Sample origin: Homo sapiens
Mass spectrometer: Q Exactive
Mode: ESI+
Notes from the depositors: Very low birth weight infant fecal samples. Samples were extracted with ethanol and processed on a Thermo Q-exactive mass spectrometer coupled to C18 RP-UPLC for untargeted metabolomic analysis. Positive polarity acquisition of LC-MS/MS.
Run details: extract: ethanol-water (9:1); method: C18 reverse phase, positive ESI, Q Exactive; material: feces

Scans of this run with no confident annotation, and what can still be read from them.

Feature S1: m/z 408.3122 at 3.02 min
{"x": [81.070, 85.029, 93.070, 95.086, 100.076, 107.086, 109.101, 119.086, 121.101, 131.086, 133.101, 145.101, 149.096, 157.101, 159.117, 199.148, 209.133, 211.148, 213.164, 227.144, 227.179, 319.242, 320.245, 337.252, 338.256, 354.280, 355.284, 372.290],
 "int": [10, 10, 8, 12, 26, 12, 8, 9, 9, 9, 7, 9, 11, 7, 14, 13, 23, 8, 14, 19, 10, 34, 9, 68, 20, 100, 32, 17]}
Losses from the precursor: 2 H2O to 372.290, 3 H2O to 354.280. Tentatively CC(CCC(N)=O)C1CCC2C3C(O)CC4CC(O)CCC4(C)C3CC(O)C12C or a related isomer (C24H41NO4, [M+H]+). (p = 0.50).
Structure candidates for C24H41NO4 [M+H]+, most likely first: CC(CCC(N)=O)C1CCC2C3C(O)CC4CC(O)CCC4(C)C3CC(O)C12C, p=0.32 | other, p=0.68

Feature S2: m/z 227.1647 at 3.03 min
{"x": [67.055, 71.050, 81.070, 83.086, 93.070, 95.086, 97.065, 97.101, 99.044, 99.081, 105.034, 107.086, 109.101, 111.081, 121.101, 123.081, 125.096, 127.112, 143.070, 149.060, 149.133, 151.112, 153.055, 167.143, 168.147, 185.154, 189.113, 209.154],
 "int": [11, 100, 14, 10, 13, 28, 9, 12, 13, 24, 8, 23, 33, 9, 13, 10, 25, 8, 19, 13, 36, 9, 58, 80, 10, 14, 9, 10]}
Losses from the precursor: C2H2O to 185.154, C2H4O2 to 167.143. Ion C13H23O3+, likely [M+H]+ of C13H22O3; structure open. (p = 0.78)

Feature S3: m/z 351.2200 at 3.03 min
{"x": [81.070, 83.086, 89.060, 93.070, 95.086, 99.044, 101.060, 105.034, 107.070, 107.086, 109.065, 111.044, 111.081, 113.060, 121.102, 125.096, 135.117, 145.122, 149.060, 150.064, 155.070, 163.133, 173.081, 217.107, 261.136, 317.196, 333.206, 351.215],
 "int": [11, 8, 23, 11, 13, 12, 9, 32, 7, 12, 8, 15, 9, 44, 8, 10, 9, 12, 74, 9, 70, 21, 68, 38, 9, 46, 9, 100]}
Small ions: 163.133 C8H19O3+, 107.086 C8H11+, 95.086 C7H11+, 93.070 C7H9+, 89.060 C4H9O2+. Often a marker: 89.060 (polyethylene glycol unit); isomers are possible. Candidate ion formulas, none certain: C17H35O5S+ 0.34.

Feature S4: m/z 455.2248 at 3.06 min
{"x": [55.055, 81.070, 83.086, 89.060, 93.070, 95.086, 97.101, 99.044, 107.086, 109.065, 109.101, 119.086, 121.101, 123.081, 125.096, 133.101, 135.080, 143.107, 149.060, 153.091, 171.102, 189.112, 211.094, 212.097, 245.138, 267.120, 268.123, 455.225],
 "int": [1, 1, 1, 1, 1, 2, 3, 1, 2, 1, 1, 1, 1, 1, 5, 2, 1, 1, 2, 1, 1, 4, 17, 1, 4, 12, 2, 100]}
Tentative composition C21H36NaO9+.

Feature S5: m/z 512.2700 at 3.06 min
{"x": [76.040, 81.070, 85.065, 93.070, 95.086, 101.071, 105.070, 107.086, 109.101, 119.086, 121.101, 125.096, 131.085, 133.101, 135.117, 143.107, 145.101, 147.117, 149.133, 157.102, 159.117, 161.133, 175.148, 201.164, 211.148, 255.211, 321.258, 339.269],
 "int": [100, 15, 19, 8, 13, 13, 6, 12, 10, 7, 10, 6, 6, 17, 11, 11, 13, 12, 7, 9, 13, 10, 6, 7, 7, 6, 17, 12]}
Ion C26H42NO7S+, likely [M+H]+ of C26H41NO7S; structure open. Class: Steroids and steroid derivatives. (p = 0.71).
Structure candidates, most likely first: CC(CCC(=O)NCC(=O)O)C1CCC2C3CC=C4CC(OS(=O)(=O)O)CCC4(C)C3CCC12C as [M+H]+, p=0.27 | CC(CCC(=O)NCC(=O)O)C1CCC2C3C(O)CC4CC(OS(=O)(=O)O)CCC4(C)C3CCC12C as [M+H-H2O]+, p=0.05 | other, p=0.68

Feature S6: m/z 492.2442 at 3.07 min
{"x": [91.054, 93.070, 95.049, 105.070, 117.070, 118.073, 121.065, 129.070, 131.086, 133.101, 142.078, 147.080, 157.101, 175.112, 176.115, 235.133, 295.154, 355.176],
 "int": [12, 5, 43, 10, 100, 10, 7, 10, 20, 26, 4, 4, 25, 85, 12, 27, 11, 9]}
Ion C22H38NO11+, likely [M+NH4]+ of C22H34O11; structure open. (p = 0.89)

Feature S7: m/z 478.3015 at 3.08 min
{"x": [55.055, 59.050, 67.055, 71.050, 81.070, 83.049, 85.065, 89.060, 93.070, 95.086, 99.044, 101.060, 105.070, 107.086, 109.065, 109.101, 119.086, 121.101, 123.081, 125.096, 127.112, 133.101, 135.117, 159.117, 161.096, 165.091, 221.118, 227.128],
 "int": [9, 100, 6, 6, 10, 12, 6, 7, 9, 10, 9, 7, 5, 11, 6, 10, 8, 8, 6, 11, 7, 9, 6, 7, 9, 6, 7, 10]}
Ion C23H44NO9+, likely [M+NH4]+ of C23H40O9; structure open. (p = 0.85)

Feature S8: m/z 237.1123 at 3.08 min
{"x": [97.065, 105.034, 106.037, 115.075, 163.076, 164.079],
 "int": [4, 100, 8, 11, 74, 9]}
Ion C13H17O4+, likely [M+H]+ of C13H16O4; structure open. Class: Benzene and substituted derivatives. This scan alone may not settle the call. (p = 0.85)

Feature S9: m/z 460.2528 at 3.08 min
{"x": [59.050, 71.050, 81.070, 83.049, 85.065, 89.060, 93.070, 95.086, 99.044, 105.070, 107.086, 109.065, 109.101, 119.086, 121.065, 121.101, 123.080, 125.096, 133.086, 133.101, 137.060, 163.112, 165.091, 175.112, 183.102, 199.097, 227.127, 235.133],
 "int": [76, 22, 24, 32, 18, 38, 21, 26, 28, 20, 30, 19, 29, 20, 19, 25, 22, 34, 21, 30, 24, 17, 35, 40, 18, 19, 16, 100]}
Tentative composition C22H38NO9+. (p = 0.78)

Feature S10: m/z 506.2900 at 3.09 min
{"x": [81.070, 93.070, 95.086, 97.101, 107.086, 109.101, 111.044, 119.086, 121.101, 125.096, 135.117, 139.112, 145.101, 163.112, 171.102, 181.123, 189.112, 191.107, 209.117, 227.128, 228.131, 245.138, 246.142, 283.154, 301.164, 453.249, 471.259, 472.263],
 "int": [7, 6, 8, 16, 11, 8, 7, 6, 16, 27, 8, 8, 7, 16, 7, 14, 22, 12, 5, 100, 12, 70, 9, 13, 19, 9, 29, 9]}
Small ions: 121.101 C9H13+, 109.101 C8H13+, 107.086 C8H11+, 97.101 C7H13+, 95.086 C7H11+.

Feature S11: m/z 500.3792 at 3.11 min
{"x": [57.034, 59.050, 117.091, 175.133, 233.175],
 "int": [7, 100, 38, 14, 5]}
[M+NH4]+ of C24H50O9, probably PPG (8), CC(O)COC(C)COC(C)COC(C)COC(C)COC(C)COC(C)COC(C)CO. Class: Organooxygen compounds. (p = 0.72).
Structure candidates for C24H50O9 [M+NH4]+, most likely first: PPG (8), CC(O)COC(C)COC(C)COC(C)COC(C)COC(C)COC(C)COC(C)CO, p=0.72 | CC(O)COC(C)COC(C)COC(C)COCC(C)OCC(C)OCC(C)OCC(C)O, p=0.06 | other, p=0.22

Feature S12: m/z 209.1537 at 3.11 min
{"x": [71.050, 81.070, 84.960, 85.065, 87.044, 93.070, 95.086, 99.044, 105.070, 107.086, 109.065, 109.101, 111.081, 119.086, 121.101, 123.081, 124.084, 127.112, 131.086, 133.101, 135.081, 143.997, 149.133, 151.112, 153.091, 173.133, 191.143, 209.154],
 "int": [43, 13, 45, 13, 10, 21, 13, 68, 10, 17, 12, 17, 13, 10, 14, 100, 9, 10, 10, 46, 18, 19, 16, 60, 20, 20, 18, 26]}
Losses from the precursor: H2O to 191.143, 2 H2O to 173.133, C4H8 to 153.091, C2H4O2 to 149.133. Ion C13H21O2+, likely [M+H]+ of C13H20O2; structure open. (p = 0.78).
Structure candidates for C13H20O2 [M+H]+, most likely first: CC(=O)C=CC12OC1(C)CCCC2(C)C, p=0.11 | 3,5,5-trimethyl-4-(3-oxobutyl)cyclohex-2-en-1-one, CC(=O)CCC1C(C)=CC(=O)CC1(C)C, p=0.09 | other, p=0.80

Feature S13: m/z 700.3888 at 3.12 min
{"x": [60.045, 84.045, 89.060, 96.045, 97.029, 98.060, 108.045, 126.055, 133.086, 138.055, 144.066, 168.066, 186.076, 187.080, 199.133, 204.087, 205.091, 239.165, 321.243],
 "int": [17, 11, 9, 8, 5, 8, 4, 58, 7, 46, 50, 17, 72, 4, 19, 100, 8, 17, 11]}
Tentative composition C35H58NO13+. (p = 0.66)

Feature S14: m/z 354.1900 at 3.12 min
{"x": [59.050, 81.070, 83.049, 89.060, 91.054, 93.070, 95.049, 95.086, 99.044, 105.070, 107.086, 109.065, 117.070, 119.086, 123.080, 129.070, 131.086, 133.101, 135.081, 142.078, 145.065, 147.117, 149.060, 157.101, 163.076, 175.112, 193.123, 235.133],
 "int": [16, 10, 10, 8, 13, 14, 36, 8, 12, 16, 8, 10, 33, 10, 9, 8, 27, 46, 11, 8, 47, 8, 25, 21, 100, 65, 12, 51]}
Tentative composition C16H29NNaO6+. This ion alone may not settle the call. (p = 0.73)

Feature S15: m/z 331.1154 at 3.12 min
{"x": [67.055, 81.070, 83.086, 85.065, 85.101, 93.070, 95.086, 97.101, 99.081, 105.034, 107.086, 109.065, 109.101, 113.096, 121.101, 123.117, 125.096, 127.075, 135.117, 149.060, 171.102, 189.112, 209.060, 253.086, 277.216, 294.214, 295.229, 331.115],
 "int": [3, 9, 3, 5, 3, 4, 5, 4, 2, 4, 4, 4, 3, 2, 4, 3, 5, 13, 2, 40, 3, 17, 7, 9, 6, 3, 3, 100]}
Small ions: 121.101 C9H13+, 107.086 C8H11+, 95.086 C7H11+, 93.070 C7H9+, 81.070 C6H9+. Candidate ion formulas, none certain: C16H20NaO6+ 0.16; C16H18F3O4+ 0.13.

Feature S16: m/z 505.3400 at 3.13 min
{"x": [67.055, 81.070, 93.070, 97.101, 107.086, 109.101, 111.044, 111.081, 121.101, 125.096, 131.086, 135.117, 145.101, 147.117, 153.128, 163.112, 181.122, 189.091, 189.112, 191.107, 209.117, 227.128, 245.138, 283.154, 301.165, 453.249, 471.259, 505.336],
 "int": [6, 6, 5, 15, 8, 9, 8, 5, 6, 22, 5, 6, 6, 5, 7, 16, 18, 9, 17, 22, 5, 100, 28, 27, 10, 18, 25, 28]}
Small ions: 135.117 C10H15+, 109.101 C8H13+, 107.086 C8H11+, 97.101 C7H13+, 67.055 C5H7+.

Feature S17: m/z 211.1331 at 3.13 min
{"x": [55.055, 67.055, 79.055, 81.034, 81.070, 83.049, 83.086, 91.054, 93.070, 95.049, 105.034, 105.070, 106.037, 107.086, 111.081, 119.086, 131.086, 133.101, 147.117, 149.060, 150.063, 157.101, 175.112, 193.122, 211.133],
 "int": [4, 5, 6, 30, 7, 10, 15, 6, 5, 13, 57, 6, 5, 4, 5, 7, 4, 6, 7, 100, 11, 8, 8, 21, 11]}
Losses from the precursor: H2O to 193.122. The ion is C12H19O3+. This scan alone may not settle the call. (p = 0.97)

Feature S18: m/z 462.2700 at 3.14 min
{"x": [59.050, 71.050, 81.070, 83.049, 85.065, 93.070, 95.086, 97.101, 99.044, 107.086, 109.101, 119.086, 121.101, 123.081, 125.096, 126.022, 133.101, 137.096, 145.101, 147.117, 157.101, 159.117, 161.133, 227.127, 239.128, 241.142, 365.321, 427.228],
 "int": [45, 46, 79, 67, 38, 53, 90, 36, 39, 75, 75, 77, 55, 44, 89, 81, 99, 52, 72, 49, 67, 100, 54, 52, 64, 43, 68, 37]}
Tentative composition C26H40NO4S+. The call may need more than this one scan. (p = 0.53)

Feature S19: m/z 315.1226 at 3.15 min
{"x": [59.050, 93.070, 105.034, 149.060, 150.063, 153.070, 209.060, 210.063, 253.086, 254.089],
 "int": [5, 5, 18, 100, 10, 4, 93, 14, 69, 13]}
Tentatively Diethylene glycol dibenzoate, O=C(OCCOCCOC(=O)c1ccccc1)c1ccccc1 or a related isomer (C18H18O5, [M+H]+). (p = 0.54)
